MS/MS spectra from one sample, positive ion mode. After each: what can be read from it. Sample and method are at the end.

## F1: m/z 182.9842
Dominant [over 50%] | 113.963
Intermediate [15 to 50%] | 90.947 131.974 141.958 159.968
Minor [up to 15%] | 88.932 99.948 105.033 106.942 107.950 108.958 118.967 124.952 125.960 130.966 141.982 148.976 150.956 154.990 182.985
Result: Likely inorganic or metal-containing ion. tR 627 s.

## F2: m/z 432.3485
Dominant [over 50%] | 319.298 [C22H39O+] 336.325 [C22H42NO+ (loss of C2H8O2S)] 368.351 [C23H46NO2+ (loss of CH4OS)] 432.350 [C24H50NO3S+ precursor]
Intermediate [15 to 50%] | 79.021 [C2H7OS+] 81.070 [C6H9+] 83.085 [C6H11+] 95.085 [C7H11+] 97.101 [C7H13+] 109.101 [C8H13+] 121.100 [C9H13+] 123.116 [C9H15+] 135.117 [C10H15+] 301.289
Minor [up to 15%] | 93.070 [C7H9+] 111.116 [C8H15+] 118.106 119.085 [C9H11+] 133.101 [C10H13+] 137.131 [C10H17+] 147.116 [C11H15+] 149.131 [C11H17+] 151.147 [C11H19+] 161.132 [C12H17+] 169.061 175.147 [C13H19+] 203.179 [C15H23+] 383.295 [C23H43O2S+ (loss of CH7NO)]
Result: Tentative composition C24H50NO3S+. tR 638 s.

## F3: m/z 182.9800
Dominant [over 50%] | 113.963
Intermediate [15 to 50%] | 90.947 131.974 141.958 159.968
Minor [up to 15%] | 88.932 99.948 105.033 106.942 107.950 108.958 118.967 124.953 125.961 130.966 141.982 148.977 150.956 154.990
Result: Likely inorganic or metal-containing ion. tR 639 s.

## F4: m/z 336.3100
Dominant [over 50%] | 117.054 [C5H9O3+]
Intermediate [15 to 50%] | 85.101 [C6H13+] 89.059 151.096 [C6H15O4+] 179.091
Minor [up to 15%] | 83.085 87.044 [C4H7O2+] 103.075 107.070 [C4H11O3+] 119.069 133.085 147.064 319.246 319.283 [C18H39O4+ (loss of NH3)]
Result: Tentatively Triethylene Glycol Monododecyl Ether, CCCCCCCCCCCCOCCOCCOCCO or a related isomer (C18H38O4, [M+NH4]+). Likely class: Organooxygen compounds. tR 639 s.
Possible structures for C18H38O4 [M+NH4]+ (probability): Triethylene Glycol Monododecyl Ether, CCCCCCCCCCCCOCCOCCOCCO (68%); 2-[2-[2-(9-methylundecoxy)ethoxy]ethoxy]ethanol, CCC(C)CCCCCCCCOCCOCCOCCO (4%); none of these (28%)

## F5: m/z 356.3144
Dominant [over 50%] | 95.085 [C7H11+] 315.157 321.276
Intermediate [15 to 50%] | 79.884 81.070 [C6H9+] 83.085 [C6H11+] 88.075 [C4H10NO+] 107.085 [C8H11+] 108.087 110.004 115.921 133.102 [C10H13+] 149.132 [C11H17+] 195.137 [C12H19O2+] 276.005 307.263 [C20H35O2+ (loss of CH7NO)]
Result: Ion formula C21H42NO3+; adduct and structure open. tR 643 s.
Possible structures for C21H38O3 [M+NH4]+ (probability): Glycidyl oleate, CCCCCCCCC=CCCCCCCCC(=O)OCC1CO1 (5%); COC(=O)CC(C)CCC1C(C)(O)CCC2C(C)(C)CCCC21C (4%); 3-hexadecyl-4-hydroxy-5-methylideneoxolan-2-one, C=C1OC(=O)C(CCCCCCCCCCCCCCCC)C1O (4%); none of these (87%)

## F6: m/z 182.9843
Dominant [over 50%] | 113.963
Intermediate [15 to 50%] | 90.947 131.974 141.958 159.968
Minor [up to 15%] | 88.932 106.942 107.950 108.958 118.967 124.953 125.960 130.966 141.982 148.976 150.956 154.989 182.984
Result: Likely inorganic or metal-containing ion. tR 645 s.

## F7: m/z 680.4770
Dominant [over 50%] | 439.201 [C26H32O4P+] 495.263 [C30H40O4P+] 551.326 [C34H48O4P+] 607.389 [C38H56O4P+ (loss of C4H11N)]
Intermediate [15 to 50%] | 327.076 [C18H16O4P+] 383.140 [C22H24O4P+] 663.447
Result: Likely Tris(2,4-di-tert-butylphenyl)phosphate, CC(C)(C)c1ccc(OP(=O)(Oc2ccc(C(C)(C)C)cc2C(C)(C)C)Oc2ccc(C(C)(C)C)cc2C(C)(C)C)c(C(C)(C)C)c1 (C42H63O4P, [M+NH4]+). Likely class: Organic phosphoric acids and derivatives. tR 646 s.
Possible structures for C42H63O4P [M+NH4]+ (probability): Tris(2,4-di-tert-butylphenyl)phosphate, CC(C)(C)c1ccc(OP(=O)(Oc2ccc(C(C)(C)C)cc2C(C)(C)C)Oc2ccc(C(C)(C)C)cc2C(C)(C)C)c(C(C)(C)C)c1 (74%); none of these (26%)

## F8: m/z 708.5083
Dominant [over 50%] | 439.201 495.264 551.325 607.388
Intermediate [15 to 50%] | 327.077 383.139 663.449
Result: Neutral losses: C2H7N to 663.449. Ranked ion formulas (unconfirmed): C44H71NO4P+, score 0.23. tR 647 s.

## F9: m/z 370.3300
Dominant [over 50%] | 88.075 [C4H10NO+]
Intermediate [15 to 50%] | 106.086 [C4H12NO2+] 121.064 [C8H9O+] 227.127 309.277 [C20H37O2+ (loss of C2H7NO)] 370.333 [C22H44NO3+ precursor]
Minor [up to 15%] | 81.070 83.085 85.101 89.059 93.069 95.085 [C7H11+] 97.101 109.100 133.085 139.075 165.090 [C10H13O2+]
Result: A weak lead: FA 18:1 amide of diethanolamine, C22H43NO3, [M+H]+. tR 647 s.

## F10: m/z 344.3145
Dominant [over 50%] | 106.086 [C4H12NO2+]
Intermediate [15 to 50%] | 88.075 [C4H10NO+] 283.262 [C18H35O2+ (loss of C2H7NO)] 344.314 [C20H42NO3+ precursor]
Minor [up to 15%] | 326.304
Result: Likely N,N-bis(2-hydroxyethyl)hexadecanamide, CCCCCCCCCCCCCCCC(=O)N(CCO)CCO or a close isomer (C20H41NO3, [M+H]+). Likely class: Fatty Acyls. tR 652 s.
Possible structures for C20H41NO3 [M+H]+ (probability): N,N-bis(2-hydroxyethyl)hexadecanamide, CCCCCCCCCCCCCCCC(=O)N(CCO)CCO (78%); none of these (22%)

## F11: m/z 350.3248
Dominant [over 50%] | 89.059 151.096 [C6H15O4+]
Intermediate [15 to 50%] | 85.101 [C6H13+] 133.085
Minor [up to 15%] | 81.070 99.117 107.070 [C4H11O3+] 135.026 213.981 333.301
Result: Tentatively 2-[2-(2-tridecoxyethoxy)ethoxy]ethanol, CCCCCCCCCCCCCOCCOCCOCCO or a related isomer (C19H40O4, [M+NH4]+). tR 657 s.
Possible structures for C19H40O4 [M+NH4]+ (probability): 2-[2-(2-tridecoxyethoxy)ethoxy]ethanol, CCCCCCCCCCCCCOCCOCCOCCO (57%); none of these (43%)

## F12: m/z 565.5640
Dominant [over 50%] | 282.278 [C18H36NO+] 310.309 [C20H40NO+]
Intermediate [15 to 50%] | 281.294 [C18H37N2+] 299.304 [C18H39N2O+] 309.325 [C20H41N2+] 327.336 [C20H43N2O+]
Minor [up to 15%] | 565.564 [C36H73N2O2+ precursor]
Result: Likely N-[2-(hexadecanoylamino)ethyl]octadecanamide, CCCCCCCCCCCCCCCCCC(=O)NCCNC(=O)CCCCCCCCCCCCCCC or a close isomer (C36H72N2O2, [M+H]+). Likely class: Fatty Acyls. tR 658 s.
Possible structures for C36H72N2O2 [M+H]+ (probability): N-[2-(hexadecanoylamino)ethyl]octadecanamide, CCCCCCCCCCCCCCCCCC(=O)NCCNC(=O)CCCCCCCCCCCCCCC (73%); none of these (27%)

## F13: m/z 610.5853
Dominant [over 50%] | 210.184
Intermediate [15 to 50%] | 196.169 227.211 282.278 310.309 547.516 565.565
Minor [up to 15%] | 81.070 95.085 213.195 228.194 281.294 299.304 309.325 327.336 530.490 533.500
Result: Neutral losses: CH3NO to 565.565. Ranked ion formulas (unconfirmed): C37H76N3O3+, score 0.14. tR 666 s.

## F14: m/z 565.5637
Dominant [over 50%] | 282.277 [C18H36NO+] 310.308 [C20H40NO+]
Intermediate [15 to 50%] | 281.293 [C18H37N2+] 299.304 [C18H39N2O+] 309.324 [C20H41N2+] 327.335 [C20H43N2O+]
Minor [up to 15%] | 210.184 [C13H24NO+] 565.566 [C36H73N2O2+ precursor]
Result: Likely N-[2-(hexadecanoylamino)ethyl]octadecanamide, CCCCCCCCCCCCCCCCCC(=O)NCCNC(=O)CCCCCCCCCCCCCCC or a close isomer (C36H72N2O2, [M+H]+). Likely class: Fatty Acyls. tR 672 s.
Possible structures for C36H72N2O2 [M+H]+ (probability): N-[2-(hexadecanoylamino)ethyl]octadecanamide, CCCCCCCCCCCCCCCCCC(=O)NCCNC(=O)CCCCCCCCCCCCCCC (73%); none of these (27%)

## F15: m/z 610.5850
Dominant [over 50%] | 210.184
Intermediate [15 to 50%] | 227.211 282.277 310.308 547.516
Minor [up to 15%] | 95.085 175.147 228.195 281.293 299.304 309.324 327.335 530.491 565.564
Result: Neutral losses: CH3NO to 565.564. Ranked ion formulas (unconfirmed): C37H76N3O3+, score 0.25. tR 672 s.

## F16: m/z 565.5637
Dominant [over 50%] | 282.278 [C18H36NO+] 310.309 [C20H40NO+]
Intermediate [15 to 50%] | 281.294 [C18H37N2+] 299.304 [C18H39N2O+] 309.325 [C20H41N2+] 327.335 [C20H43N2O+]
Minor [up to 15%] | 210.184 [C13H24NO+] 565.563 [C36H73N2O2+ precursor]
Result: Likely N-[2-(hexadecanoylamino)ethyl]octadecanamide, CCCCCCCCCCCCCCCCCC(=O)NCCNC(=O)CCCCCCCCCCCCCCC or a close isomer (C36H72N2O2, [M+H]+). tR 677 s.
Possible structures for C36H72N2O2 [M+H]+ (probability): N-[2-(hexadecanoylamino)ethyl]octadecanamide, CCCCCCCCCCCCCCCCCC(=O)NCCNC(=O)CCCCCCCCCCCCCCC (73%); none of these (27%)

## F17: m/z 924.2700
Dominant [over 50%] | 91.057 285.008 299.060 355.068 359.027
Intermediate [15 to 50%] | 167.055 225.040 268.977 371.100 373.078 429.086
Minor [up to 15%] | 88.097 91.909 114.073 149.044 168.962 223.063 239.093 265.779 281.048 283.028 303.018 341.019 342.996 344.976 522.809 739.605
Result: Likely siloxane background ion. tR 681 s.

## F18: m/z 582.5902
Dominant [over 50%] | 282.278 [C18H36NO+]
Intermediate [15 to 50%] | 281.294 [C18H37N2+] 299.304 [C18H39N2O+] 537.533 [C34H69N2O2+ (loss of C2H7N)]
Minor [up to 15%] | 253.263 254.246 [C16H32NO+] 310.309 [C20H40NO+]
Result: Tentatively N-[2-(hexadecanoylamino)ethyl]octadecanamide, CCCCCCCCCCCCCCCCCC(=O)NCCNC(=O)CCCCCCCCCCCCCCC or a related isomer (C36H72N2O2, [M+NH4]+). tR 681 s.
Possible structures for C36H72N2O2 [M+NH4]+ (probability): N-[2-(hexadecanoylamino)ethyl]octadecanamide, CCCCCCCCCCCCCCCCCC(=O)NCCNC(=O)CCCCCCCCCCCCCCC (64%); none of these (36%)

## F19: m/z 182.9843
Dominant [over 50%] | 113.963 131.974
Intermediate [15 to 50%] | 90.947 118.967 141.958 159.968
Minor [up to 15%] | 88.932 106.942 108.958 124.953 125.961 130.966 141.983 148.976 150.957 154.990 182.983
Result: Likely iron adduct ion: FeC5H7N2O2+. tR 683 s.

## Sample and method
Source given for the study: environmental samples
MS platform: Q Exactive
Extract: solid phase extraction (PPL), methanol
Setting: Amazon rain-forest soil
Material: soil dissolved organic matter
Method: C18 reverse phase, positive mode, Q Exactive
Study: Soil DOM
